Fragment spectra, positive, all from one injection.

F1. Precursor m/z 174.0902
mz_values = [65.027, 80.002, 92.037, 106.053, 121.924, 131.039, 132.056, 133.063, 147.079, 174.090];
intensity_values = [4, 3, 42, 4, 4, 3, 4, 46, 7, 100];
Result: Neutral losses: HCN to 147.079. Low-mass fragments fit 132.056 C7H6N3+. tR 600 s.

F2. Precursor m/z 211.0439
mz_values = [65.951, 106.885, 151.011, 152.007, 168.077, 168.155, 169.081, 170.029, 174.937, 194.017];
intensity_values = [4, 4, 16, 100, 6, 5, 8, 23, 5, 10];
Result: Candidate ion formulas, none certain: C5H8N4NaO4+ (58% of fragment height). tR 522 s.

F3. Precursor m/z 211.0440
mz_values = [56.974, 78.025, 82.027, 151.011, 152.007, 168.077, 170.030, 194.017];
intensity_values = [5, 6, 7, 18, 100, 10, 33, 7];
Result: Candidate ion formulas, none certain: C5H8N4NaO4+ (76% of fragment height). tR 567 s.

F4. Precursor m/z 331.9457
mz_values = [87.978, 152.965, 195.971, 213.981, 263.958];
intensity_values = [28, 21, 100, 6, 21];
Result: Likely inorganic or metal-containing ion. Estimated probability 0.80. tR 586 s.

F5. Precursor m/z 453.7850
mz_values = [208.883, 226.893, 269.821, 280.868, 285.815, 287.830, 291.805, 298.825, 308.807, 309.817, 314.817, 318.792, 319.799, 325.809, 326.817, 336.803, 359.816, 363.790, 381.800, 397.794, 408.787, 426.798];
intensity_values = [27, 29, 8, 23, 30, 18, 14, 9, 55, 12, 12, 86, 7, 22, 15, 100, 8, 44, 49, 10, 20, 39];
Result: Likely inorganic or metal-containing ion. Estimated probability 0.80. tR 603 s.

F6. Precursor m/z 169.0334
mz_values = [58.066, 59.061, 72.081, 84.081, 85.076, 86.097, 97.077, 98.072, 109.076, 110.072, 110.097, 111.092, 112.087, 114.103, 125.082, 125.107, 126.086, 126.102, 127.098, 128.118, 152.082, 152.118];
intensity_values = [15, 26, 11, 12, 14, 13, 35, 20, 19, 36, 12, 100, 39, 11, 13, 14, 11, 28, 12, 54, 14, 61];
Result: Unassigned. tR 600 s.

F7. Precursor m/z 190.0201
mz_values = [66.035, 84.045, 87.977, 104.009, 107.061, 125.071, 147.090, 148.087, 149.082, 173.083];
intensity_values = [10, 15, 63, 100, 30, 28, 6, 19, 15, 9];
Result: No confident match or formula. tR 585 s.

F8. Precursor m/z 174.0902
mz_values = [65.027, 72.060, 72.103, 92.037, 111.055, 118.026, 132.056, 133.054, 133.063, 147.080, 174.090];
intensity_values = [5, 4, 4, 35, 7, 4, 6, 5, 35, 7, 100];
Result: Neutral losses: HCN to 147.080. Low-mass fragments fit 132.056 C7H6N3+. tR 498 s.

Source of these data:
Organism: Homo sapiens
Mass spectrometer: Q Exactive
Extract: methanol-water (1:1)
Clinical group: rheumatoid arthritis
Method: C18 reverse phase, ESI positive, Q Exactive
Material: blood plasma
Treatment: anti-inflammatory diet
Time: visit T3
Project: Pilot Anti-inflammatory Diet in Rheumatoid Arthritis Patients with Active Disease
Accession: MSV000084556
